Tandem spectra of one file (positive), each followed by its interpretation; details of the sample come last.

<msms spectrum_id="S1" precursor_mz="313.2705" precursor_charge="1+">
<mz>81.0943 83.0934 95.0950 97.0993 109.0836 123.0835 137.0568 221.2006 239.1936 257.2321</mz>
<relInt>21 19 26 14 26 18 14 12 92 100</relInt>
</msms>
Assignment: Best ion formula, uncertain: C19H37O3+. This scan alone may not settle the call. Some main peaks are unassigned, so the spectrum may be mixed. Retention 53.6 min.

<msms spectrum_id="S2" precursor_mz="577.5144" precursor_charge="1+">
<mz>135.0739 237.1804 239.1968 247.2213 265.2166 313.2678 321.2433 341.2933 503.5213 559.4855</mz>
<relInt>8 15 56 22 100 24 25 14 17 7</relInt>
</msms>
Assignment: Best ion formula, uncertain: C37H69O4+. This scan alone may not settle the call. Retention 54.2 min.

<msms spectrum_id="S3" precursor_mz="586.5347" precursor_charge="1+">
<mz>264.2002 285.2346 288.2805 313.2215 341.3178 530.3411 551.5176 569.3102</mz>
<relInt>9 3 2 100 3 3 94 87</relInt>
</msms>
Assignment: Best ion formula, uncertain: C35H72NO5+. This scan alone may not settle the call. Some main peaks are unassigned, so the spectrum may be mixed. Retention 53.6 min.

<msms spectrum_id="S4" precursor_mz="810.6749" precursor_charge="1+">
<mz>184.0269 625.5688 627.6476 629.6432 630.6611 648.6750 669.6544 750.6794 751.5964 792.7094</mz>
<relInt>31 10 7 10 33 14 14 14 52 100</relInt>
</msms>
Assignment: Best ion formula, uncertain: C48H92NO8+. This scan alone may not settle the call. Some main peaks are unassigned, so the spectrum may be mixed. Retention 54.1 min.

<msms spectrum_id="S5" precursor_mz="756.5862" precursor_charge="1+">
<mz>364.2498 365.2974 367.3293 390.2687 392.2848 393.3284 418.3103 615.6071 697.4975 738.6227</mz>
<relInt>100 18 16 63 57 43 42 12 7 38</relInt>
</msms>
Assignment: Composition C43H83NO7P+; not identified further. Retention 53.8 min.

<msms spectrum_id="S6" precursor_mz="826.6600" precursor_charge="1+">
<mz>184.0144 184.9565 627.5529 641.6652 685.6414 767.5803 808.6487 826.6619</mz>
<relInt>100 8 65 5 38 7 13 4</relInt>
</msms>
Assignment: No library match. No formula scored well. Neutral losses: H2O to 808.6487, C2H8NO4P to 685.6414. Retention 54.4 min.

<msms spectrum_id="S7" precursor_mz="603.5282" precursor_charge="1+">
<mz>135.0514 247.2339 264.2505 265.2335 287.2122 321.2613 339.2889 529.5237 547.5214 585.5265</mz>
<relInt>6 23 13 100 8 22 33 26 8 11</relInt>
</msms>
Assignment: Best ion formula, uncertain: C39H71O4+. This scan alone may not settle the call. Retention 53.6 min.

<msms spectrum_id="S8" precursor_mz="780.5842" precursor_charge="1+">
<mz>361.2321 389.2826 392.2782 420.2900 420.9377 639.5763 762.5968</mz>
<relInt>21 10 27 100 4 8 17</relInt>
<label>"" "C28H37O+" "C23H38NO4+" "" "" "" ""</label>
</msms>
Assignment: Best ion formula, uncertain: C45H83NO7P+. (p = 0.57). Retention 53.5 min.

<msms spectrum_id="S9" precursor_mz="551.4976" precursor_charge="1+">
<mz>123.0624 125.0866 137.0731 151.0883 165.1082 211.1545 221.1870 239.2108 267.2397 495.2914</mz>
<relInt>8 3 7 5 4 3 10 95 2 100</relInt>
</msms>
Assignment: Best ion formula, uncertain: C35H67O4+. This scan alone may not settle the call. Retention 53.6 min.

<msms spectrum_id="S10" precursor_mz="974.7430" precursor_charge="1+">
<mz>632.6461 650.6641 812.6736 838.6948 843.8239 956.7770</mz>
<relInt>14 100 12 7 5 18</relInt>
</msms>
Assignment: Best ion formula, uncertain: C54H104NO13+. This scan alone may not settle the call. Retention 54.0 min.

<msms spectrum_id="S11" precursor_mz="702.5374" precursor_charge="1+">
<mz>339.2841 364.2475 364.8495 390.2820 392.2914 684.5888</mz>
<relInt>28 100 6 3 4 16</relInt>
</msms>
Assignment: Composition C39H77NO7P+; not identified further. Retention 53.9 min.

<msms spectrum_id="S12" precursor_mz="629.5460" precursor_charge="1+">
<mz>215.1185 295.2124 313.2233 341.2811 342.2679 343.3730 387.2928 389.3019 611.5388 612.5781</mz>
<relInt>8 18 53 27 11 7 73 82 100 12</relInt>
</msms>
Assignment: Best ion formula, uncertain: C41H73O4+. Retention 53.8 min.

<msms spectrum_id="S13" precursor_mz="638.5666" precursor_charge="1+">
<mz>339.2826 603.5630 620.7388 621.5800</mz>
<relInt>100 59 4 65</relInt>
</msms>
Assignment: Composition C39H76NO5+; not identified further. This scan alone may not settle the call. Some main peaks are unassigned, so the spectrum may be mixed. Retention 53.4 min.

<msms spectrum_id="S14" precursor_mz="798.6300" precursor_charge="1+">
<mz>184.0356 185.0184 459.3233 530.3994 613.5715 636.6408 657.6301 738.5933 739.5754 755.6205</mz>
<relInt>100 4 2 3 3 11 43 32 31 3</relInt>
<label>"C4H11NO5P+" "" "" "" "" "C45H82N+" "" "" "" ""</label>
</msms>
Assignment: Best ion formula, uncertain: C46H89NO7P+. Retention 53.8 min.

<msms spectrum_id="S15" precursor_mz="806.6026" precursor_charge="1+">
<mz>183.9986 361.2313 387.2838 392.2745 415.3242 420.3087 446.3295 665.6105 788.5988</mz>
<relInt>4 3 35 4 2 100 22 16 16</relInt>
<label>"" "" "" "" "" "C25H42NO4+" "" "" ""</label>
</msms>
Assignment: Best ion formula, uncertain: C47H85NO7P+. This scan alone may not settle the call. (p = 0.69). Retention 53.7 min.

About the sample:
Organism or sample type: Homo sapiens
Mass spectrometer: LTQ Orbitrap Velos
Preparation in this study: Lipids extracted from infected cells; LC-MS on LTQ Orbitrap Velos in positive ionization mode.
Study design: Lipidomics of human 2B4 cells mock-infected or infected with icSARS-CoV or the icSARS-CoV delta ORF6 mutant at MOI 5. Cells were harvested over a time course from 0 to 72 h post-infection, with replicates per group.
Sample: treatment: icSARS-CoV delta ORF6 mutant infection; time: 60 h post-infection; dose: MOI 5; strain: 2B4; method: lipidomics, positive ionization, LTQ Orbitrap Velos; material: cells
Study: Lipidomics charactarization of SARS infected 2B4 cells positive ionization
